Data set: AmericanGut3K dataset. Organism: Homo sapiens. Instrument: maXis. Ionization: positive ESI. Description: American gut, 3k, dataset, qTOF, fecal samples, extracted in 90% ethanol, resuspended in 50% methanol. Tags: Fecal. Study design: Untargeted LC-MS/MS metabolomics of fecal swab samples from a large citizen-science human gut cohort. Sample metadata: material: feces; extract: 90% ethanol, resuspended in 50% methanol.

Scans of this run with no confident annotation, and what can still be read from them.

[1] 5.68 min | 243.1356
1. 85.1017 <762> <C6H13+>
2. 113.1316 <246> <C8H17+>
3. 127.0485 <161>
4. 149.0142 <229>
5. 208.0705 <330>
6. 234.1315 <246>
7. 243.1375 <999> <C14H20NaO2+ (precursor)>
-> Best ion formula, uncertain: C14H20NaO2+. A better scan would help confirm this. (p = 0.83)

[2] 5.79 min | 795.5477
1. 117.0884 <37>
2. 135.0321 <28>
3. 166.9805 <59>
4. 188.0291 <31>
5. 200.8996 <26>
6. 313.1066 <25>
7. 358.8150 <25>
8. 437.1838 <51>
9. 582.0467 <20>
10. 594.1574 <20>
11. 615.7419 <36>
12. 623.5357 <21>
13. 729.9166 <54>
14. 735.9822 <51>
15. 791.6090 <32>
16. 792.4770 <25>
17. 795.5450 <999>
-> Best ion formula, uncertain: C39H80NaO14+. Another ion of the same compound would help confirm this.

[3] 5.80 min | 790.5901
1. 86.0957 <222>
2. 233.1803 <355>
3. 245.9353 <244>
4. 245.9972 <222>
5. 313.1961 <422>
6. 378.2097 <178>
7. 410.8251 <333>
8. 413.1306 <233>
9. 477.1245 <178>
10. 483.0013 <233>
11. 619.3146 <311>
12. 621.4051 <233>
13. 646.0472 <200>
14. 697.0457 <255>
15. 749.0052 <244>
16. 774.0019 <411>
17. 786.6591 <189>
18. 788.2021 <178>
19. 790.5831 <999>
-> Best ion formula, uncertain: C39H84NO14+. A better scan would help confirm this. Some main peaks are unassigned, so the spectrum may be mixed.

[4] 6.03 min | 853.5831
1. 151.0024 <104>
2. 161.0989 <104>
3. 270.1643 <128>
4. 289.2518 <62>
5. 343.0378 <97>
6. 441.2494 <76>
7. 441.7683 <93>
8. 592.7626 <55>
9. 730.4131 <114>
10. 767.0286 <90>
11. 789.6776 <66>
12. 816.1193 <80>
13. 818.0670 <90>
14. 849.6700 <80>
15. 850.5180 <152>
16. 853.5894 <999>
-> Best ion formula, uncertain: C42H86NaO15+. Another ion of the same compound would help confirm this.

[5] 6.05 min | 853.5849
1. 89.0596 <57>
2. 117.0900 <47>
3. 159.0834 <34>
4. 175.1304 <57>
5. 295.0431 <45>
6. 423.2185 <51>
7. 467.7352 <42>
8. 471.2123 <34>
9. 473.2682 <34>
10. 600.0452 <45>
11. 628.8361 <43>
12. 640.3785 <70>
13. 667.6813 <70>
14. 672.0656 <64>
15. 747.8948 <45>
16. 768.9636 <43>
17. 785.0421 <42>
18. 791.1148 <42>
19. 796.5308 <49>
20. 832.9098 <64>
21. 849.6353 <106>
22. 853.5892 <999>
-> The ion is C42H86NaO15+. Another ion of the same compound would help confirm this.

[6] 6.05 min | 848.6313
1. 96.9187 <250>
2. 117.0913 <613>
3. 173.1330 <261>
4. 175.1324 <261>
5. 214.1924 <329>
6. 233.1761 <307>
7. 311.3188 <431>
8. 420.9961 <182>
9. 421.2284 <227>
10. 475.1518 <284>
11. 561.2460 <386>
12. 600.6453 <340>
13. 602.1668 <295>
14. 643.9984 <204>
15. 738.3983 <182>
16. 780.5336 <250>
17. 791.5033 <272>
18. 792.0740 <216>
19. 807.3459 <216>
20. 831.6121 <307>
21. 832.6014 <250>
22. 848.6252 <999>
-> Best ion formula, uncertain: C42H90NO15+. A better scan would help confirm this.

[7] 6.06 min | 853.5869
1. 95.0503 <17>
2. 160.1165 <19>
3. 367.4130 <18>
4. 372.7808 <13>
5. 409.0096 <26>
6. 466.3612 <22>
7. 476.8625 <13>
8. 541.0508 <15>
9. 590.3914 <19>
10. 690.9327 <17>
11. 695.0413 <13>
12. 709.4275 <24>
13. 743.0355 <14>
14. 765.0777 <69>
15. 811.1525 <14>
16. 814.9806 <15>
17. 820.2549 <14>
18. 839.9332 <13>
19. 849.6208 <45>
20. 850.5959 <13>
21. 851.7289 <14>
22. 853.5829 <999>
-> Best ion formula, uncertain: C42H86NaO15+. Another ion of the same compound would help confirm this.

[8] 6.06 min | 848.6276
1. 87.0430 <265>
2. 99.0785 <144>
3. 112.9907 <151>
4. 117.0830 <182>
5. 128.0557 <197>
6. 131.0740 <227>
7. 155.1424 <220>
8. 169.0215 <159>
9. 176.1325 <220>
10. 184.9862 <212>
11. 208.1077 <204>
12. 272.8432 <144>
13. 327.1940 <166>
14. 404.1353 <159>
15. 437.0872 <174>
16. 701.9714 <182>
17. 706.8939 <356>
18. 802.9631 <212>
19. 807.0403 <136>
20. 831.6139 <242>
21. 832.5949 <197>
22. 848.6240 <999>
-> Best ion formula, uncertain: C42H90NO15+. A better scan would help confirm this.

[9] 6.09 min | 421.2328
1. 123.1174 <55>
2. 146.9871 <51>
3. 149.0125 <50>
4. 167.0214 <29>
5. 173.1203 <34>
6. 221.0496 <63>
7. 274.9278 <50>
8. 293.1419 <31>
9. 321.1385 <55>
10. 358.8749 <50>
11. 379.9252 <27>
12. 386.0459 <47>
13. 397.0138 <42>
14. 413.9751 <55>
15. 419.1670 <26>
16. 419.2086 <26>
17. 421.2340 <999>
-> The ion is C18H39NaO7P+.

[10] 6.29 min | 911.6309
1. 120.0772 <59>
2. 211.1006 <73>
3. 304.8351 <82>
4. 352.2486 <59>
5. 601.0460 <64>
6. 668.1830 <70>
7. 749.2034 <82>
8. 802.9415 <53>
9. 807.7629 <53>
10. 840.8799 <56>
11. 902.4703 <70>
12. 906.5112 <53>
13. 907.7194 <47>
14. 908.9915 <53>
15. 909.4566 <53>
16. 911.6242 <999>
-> Best ion formula, uncertain: C45H92NaO16+. Another ion of the same compound would help confirm this.

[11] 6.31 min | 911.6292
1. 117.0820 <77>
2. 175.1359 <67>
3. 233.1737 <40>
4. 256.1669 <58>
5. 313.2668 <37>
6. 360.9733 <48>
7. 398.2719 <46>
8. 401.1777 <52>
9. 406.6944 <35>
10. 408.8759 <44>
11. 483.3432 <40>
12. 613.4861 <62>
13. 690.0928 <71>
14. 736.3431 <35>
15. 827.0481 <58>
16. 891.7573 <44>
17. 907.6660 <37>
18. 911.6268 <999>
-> The ion is C45H92NaO16+. Another ion of the same compound would help confirm this.

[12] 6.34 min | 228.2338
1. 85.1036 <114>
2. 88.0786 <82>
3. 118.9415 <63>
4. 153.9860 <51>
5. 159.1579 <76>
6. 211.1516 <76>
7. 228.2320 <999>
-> Best ion formula, uncertain: C14H30NO+. A better scan would help confirm this.

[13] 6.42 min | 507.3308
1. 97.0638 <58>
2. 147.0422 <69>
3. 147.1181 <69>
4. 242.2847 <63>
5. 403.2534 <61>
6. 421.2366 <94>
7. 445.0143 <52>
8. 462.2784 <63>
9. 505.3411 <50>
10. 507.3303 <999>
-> Best ion formula, uncertain: C27H48NaO7+. A better scan would help confirm this.

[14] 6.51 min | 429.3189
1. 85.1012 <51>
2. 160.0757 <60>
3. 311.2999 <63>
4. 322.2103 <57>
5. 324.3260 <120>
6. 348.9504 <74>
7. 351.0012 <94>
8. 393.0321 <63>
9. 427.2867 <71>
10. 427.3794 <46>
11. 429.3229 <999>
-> Best ion formula, uncertain: C24H45O6+. A better scan would help confirm this.

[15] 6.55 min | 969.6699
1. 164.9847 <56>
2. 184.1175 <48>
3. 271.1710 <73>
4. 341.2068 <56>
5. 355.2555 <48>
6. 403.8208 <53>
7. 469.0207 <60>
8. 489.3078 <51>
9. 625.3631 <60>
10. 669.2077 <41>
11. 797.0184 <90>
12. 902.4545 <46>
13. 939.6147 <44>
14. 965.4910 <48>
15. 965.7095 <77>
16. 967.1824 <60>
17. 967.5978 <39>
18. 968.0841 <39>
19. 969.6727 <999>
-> The ion is C48H98NaO17+. Another ion of the same compound would help confirm this.

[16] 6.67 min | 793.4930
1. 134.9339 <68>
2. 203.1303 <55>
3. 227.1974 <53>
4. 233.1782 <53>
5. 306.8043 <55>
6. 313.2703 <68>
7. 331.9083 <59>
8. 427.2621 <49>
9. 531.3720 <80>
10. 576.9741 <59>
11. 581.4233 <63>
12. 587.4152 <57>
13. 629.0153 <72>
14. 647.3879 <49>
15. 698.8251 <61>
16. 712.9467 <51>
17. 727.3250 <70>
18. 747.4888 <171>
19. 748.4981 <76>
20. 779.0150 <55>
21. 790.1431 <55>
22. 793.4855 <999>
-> The ion is C38H74NaO15+. Another ion of the same compound would help confirm this.

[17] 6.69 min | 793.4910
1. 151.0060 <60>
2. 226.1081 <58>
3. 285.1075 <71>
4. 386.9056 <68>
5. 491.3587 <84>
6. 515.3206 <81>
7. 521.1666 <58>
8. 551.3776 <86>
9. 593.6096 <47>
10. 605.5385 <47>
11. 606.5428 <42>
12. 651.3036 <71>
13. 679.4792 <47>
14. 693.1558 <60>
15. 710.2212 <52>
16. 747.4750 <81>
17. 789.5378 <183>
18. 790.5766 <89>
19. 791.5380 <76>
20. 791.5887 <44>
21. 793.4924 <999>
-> The ion is C38H74NaO15+. Another ion of the same compound would help confirm this.

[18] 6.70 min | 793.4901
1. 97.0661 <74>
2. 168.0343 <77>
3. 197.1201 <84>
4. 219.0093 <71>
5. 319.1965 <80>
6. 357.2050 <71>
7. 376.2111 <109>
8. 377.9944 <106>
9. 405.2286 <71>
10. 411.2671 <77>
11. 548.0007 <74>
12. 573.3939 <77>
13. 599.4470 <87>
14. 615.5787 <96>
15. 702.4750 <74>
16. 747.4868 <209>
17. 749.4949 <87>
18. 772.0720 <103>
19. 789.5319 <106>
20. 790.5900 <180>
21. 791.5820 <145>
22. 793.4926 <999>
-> The ion is C38H74NaO15+. Another ion of the same compound would help confirm this.

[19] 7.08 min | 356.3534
1. 113.0786 <62>
2. 114.0869 <83>
3. 125.0982 <109>
4. 149.0125 <79>
5. 149.1364 <209>
6. 153.1332 <68>
7. 156.1387 <62> <C9H18NO+>
8. 162.9005 <60>
9. 182.0747 <55>
10. 212.2044 <51>
11. 222.1266 <47>
12. 296.2968 <51>
13. 303.3040 <51> <C22H39+>
14. 321.3130 <47> <C22H41O+>
15. 322.3137 <96>
16. 331.3056 <160>
17. 337.8326 <51>
18. 338.3418 <999> <C22H44NO+>
19. 339.3410 <141>
20. 349.3215 <100>
21. 354.2880 <85>
22. 354.3257 <85>
-> Best ion formula, uncertain: C22H46NO2+. (p = 0.84)

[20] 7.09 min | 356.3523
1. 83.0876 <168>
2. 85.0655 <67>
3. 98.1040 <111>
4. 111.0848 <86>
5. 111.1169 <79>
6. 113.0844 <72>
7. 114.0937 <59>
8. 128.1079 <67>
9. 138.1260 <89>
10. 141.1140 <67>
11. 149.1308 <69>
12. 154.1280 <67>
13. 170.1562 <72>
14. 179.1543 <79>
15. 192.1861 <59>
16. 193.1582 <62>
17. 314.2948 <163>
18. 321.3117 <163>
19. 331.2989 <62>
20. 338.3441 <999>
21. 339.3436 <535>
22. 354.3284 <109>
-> The ion is C22H46NO2+. A better scan would help confirm this.

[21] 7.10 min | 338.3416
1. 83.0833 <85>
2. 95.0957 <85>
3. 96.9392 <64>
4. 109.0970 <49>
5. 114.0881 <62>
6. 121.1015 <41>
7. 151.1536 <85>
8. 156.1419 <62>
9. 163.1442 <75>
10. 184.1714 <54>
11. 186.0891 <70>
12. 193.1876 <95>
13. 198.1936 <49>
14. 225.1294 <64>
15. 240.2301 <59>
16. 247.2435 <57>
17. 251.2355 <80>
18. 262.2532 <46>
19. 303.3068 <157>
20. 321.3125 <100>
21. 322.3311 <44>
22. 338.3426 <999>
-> The ion is C22H44NO+.

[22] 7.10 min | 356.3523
1. 75.0270 <113>
2. 81.0700 <125> <C6H9+>
3. 85.1001 <68> <C6H13+>
4. 93.0725 <65>
5. 95.0164 <118>
6. 97.1014 <96> <C7H13+>
7. 103.0594 <67>
8. 109.1028 <147>
9. 111.1181 <50>
10. 113.0824 <62>
11. 121.1029 <56>
12. 135.1187 <92>
13. 139.1112 <94> <C9H15O+>
14. 142.1243 <77>
15. 237.1950 <63>
16. 321.3211 <87>
17. 331.2975 <63>
18. 332.3083 <63>
19. 332.4109 <51>
20. 338.3406 <999> <C22H44NO+>
21. 339.3484 <258>
22. 354.1553 <58>
-> Ion C22H46NO2+, likely [M+H]+ of C22H45NO2; structure open. (p = 0.84)
